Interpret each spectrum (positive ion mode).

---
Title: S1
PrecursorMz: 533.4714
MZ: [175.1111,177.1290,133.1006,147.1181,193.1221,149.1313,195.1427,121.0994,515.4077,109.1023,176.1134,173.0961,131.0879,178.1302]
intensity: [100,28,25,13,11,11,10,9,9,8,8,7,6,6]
Low-mass fragments fit 133.1006 C10H13+. Ranked ion formulas (unconfirmed): C33H61N2O3+, score 0.26; C31H66O4P+, score 0.09. Elutes at 1008 s.

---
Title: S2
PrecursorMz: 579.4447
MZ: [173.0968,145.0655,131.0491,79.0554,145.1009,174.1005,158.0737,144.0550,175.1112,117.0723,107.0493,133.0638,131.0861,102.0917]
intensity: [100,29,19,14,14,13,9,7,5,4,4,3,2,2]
Low-mass fragments fit 145.1009 C11H13+, 144.0550 C8H6N3+. Elutes at 993 s.

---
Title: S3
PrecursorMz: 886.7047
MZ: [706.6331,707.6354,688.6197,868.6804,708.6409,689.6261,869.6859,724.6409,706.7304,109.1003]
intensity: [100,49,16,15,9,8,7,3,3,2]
Likely the lipid HexCer 44:2;O5 (C50H95NO11, [M+H]+). Elutes at 982 s.
Annotated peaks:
- 706.6331: C44H84NO5+

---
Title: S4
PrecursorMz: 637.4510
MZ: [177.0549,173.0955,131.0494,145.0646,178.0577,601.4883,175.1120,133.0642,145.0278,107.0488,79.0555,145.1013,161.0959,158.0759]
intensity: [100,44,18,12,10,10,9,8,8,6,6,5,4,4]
Ion formula probably C40H61O6+. Elutes at 1018 s.
Annotated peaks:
- 177.0549: C10H9O3+
- 175.1120: C12H15O+
- 173.0955: C12H13O+
- 161.0959: C11H13O+
- 145.1013: C11H13+
- 145.0646: C10H9O+
- 145.0278: C9H5O2+
- 133.0642: C9H9O+
- 131.0494: C9H7O+
- 107.0488: C7H7O+

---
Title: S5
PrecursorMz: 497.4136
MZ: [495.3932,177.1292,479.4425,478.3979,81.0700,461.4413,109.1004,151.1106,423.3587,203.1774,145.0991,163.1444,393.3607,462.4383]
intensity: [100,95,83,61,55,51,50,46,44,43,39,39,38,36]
Ion formula probably C32H53N2O2+. This ion alone may not settle the call. Elutes at 1012 s.

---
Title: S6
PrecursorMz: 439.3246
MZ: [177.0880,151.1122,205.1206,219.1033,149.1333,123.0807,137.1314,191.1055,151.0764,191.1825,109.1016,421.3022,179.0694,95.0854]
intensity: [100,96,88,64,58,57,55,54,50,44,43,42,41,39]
Low-mass fragments fit 151.1122 C10H15O+, 123.0807 C8H11O+, 109.1016 C8H13+, 95.0854 C7H11+. Elutes at 975 s.

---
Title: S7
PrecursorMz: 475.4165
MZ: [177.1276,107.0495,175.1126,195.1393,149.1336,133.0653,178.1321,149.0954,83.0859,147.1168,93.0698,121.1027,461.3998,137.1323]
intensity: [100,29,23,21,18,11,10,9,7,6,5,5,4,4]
Ion formula probably C31H55O3+. Elutes at 1004 s.
Annotated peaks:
- 461.3998: C30H53O3+ loss of CH2
- 177.1276: C12H17O+
- 175.1126: C12H15O+
- 149.0954: C10H13O+
- 137.1323: C10H17+
- 133.0653: C9H9O+
- 107.0495: C7H7O+
- 93.0698: C7H9+
- 83.0859: C6H11+

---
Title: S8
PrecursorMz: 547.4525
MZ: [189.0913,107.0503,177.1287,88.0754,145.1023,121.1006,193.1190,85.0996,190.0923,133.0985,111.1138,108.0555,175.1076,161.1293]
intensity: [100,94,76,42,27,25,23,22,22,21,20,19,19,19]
Low-mass fragments fit 88.0754 C4H10NO+. Elutes at 1010 s.

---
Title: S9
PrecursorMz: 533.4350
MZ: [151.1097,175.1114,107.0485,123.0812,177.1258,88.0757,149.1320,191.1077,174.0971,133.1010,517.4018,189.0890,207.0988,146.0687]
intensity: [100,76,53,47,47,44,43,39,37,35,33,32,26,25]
Low-mass fragments fit 133.1010 C10H13+, 123.0812 C8H11O+, 88.0757 C4H10NO+. Elutes at 981 s.

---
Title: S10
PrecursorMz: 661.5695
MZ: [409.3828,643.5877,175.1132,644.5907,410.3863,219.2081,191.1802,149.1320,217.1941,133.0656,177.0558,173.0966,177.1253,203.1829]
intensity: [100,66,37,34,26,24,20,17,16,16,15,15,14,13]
Unknown. Elutes at 996 s.

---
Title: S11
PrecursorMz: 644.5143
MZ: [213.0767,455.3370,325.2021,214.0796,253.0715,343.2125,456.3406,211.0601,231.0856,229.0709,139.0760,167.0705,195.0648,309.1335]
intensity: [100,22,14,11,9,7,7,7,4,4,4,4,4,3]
Ion formula probably C36H70NO8+. Elutes at 1021 s.
Annotated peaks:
- 455.3370: C26H47O6+
- 343.2125: C18H31O6+
- 325.2021: C18H29O5+
- 253.0715: C12H13O6+
- 231.0856: C10H15O6+
- 229.0709: C10H13O6+
- 213.0767: C10H13O5+
- 211.0601: C10H11O5+
- 139.0760: C8H11O2+

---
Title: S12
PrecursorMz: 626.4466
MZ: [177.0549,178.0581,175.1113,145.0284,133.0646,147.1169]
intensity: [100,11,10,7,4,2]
Ion C38H60NO6+, likely [M+NH4]+ of C38H56O6; structure open. Elutes at 984 s.
Annotated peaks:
- 177.0549: C10H9O3+
- 175.1113: C12H15O+
- 145.0284: C9H5O2+
- 133.0646: C9H9O+

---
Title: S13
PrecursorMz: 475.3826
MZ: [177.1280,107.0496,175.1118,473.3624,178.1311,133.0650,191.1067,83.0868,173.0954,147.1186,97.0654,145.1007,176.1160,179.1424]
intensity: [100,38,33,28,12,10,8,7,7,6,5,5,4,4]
Ranked ion formulas (unconfirmed): C30H51O4+, score 0.86. Under C30H51O4+: assigned ions: 191.1067 C12H15O2+, 179.1424 C12H19O+, 177.1280 C12H17O+, 175.1118 C12H15O+, 173.0954 C12H13O+, 145.1007 C11H13+, 133.0650 C9H9O+, 107.0496 C7H7O+, 97.0654 C6H9O+. Elutes at 999 s.

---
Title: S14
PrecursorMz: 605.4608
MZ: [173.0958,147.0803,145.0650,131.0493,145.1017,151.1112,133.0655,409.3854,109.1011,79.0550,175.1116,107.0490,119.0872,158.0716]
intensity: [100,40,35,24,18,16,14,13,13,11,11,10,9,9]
Ion formula probably C40H61O4+. Elutes at 1020 s.
Annotated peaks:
- 175.1116: C12H15O+
- 173.0958: C12H13O+
- 151.1112: C10H15O+
- 147.0803: C10H11O+
- 145.1017: C11H13+
- 145.0650: C10H9O+
- 133.0655: C9H9O+
- 131.0493: C9H7O+
- 109.1011: C8H13+
- 107.0490: C7H7O+
- 79.0550: C6H7+

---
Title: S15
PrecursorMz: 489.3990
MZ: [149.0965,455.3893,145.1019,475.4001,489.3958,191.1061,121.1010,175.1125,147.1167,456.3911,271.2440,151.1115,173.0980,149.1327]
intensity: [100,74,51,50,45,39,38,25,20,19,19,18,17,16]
Ranked ion formulas (unconfirmed): C31H53O4+, score 0.54. If right, neutral C31H52O4, [M+H]+. Under C31H53O4+: main product ions: 191.1061 C12H15O2+, 175.1125 C12H15O+, 151.1115 C10H15O+, 149.0965 C10H13O+, 145.1019 C11H13+. Elutes at 1010 s.

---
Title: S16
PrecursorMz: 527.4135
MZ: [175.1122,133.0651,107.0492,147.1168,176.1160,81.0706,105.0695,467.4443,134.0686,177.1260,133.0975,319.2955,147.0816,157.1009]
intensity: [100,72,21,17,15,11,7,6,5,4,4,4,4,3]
Low-mass fragments fit 107.0492 C7H7O+, 105.0695 C8H9+, 81.0706 C6H9+. Elutes at 1021 s.

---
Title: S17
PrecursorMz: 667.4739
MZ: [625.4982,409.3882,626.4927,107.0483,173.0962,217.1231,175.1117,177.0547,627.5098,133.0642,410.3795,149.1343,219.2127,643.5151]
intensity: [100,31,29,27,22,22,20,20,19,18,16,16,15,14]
Ion formula probably C40H63N2O6+. This ion alone may not settle the call. Elutes at 998 s.

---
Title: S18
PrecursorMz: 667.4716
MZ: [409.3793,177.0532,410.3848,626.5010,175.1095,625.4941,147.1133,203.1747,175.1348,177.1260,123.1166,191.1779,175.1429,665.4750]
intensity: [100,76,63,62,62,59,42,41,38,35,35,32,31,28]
Unknown. Elutes at 973 s.

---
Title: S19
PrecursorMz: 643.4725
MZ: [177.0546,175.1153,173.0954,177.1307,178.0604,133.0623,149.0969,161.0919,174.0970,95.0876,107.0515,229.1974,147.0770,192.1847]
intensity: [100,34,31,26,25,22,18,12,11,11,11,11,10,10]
Ion formula probably C38H63N2O6+. Elutes at 996 s.
Annotated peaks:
- 177.0546: C10H9O3+
- 173.0954: C12H13O+
- 161.0919: C6H13N2O3+
- 149.0969: C10H13O+
- 147.0770: C5H11N2O3+

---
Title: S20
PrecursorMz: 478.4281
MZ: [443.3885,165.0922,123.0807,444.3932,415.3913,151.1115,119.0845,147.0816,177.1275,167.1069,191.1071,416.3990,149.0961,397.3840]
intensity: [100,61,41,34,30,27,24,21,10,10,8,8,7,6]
Ion formula probably C30H56NO3+. Elutes at 1018 s.
Annotated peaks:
- 443.3885: C30H51O2+ loss of H2O + NH3
- 415.3913: C29H51O+ loss of CH5NO2
- 397.3840: C29H49+ loss of CH7NO3
- 191.1071: C12H15O2+
- 177.1275: C12H17O+
- 167.1069: C10H15O2+
- 151.1115: C10H15O+
- 149.0961: C10H13O+
- 123.0807: C8H11O+
- 119.0845: C9H11+

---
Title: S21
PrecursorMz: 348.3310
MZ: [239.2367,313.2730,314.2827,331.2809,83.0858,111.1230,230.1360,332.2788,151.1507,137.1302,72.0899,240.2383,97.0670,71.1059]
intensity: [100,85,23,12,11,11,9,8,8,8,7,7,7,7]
Low-mass fragments fit 83.0858 C6H11+. Elutes at 989 s.

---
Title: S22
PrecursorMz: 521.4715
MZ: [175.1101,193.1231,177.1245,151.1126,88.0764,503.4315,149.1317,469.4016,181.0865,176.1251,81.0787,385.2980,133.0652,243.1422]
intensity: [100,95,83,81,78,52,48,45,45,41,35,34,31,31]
Low-mass fragments fit 88.0764 C4H10NO+. Elutes at 1012 s.

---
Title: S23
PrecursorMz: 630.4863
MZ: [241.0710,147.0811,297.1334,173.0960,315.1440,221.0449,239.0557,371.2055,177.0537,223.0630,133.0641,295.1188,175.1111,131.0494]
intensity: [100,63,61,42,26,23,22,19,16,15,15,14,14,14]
No annotation. Elutes at 1001 s.

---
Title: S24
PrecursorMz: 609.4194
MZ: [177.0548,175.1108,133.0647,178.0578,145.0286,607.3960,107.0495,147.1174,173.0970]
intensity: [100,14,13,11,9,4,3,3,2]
Ion formula probably C38H57O6+. Elutes at 992 s.
Annotated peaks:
- 177.0548: C10H9O3+
- 175.1108: C12H15O+
- 145.0286: C9H5O2+
- 133.0647: C9H9O+

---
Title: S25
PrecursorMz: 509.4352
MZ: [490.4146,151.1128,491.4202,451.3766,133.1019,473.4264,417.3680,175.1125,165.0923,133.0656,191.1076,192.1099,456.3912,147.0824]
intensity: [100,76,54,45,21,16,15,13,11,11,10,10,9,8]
Ion formula probably C30H57N2O4+. Elutes at 998 s.
Annotated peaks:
- 491.4202: C30H55N2O3+ loss of H2O
- 490.4146: C30H54N2O3+•
- 451.3766: C28H51O4+ loss of C2H6N2
- 417.3680: C23H49N2O4+ loss of C7H8
- 175.1125: C12H15O+
- 133.1019: C10H13+
- 133.0656: C9H9O+

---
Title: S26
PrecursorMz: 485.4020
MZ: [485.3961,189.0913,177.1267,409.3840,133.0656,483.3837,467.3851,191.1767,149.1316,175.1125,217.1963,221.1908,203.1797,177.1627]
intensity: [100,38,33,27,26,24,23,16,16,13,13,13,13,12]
Composition C32H53O3+; not identified further. Elutes at 993 s.

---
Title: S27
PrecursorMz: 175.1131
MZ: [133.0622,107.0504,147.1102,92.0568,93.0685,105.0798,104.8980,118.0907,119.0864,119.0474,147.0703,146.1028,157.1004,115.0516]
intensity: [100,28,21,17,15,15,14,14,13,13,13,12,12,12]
Mass differences fit H2O to 157.1004. Elutes at 983 s.

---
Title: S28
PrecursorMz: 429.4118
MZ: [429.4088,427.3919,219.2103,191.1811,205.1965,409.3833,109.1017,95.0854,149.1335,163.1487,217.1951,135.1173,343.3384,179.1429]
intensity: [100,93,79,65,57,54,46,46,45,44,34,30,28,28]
Ion C30H53O+, likely [M+H]+ of C30H52O; structure open. Elutes at 1012 s.

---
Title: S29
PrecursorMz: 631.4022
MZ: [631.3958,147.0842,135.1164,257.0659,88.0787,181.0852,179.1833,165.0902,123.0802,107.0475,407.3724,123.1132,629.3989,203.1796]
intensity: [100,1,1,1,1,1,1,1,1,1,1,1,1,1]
Ion formula probably C38H56NaO6+. This ion alone may not settle the call. Elutes at 976 s.

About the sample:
Organism: Euphorbia hyssopifolia
Instrument: Maxis II q-TOF
Preparation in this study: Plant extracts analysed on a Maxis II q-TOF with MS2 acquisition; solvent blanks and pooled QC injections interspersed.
Sample: material: stem
Project: Various plant parts
Tags: Euphorbia, LC-MS
MassIVE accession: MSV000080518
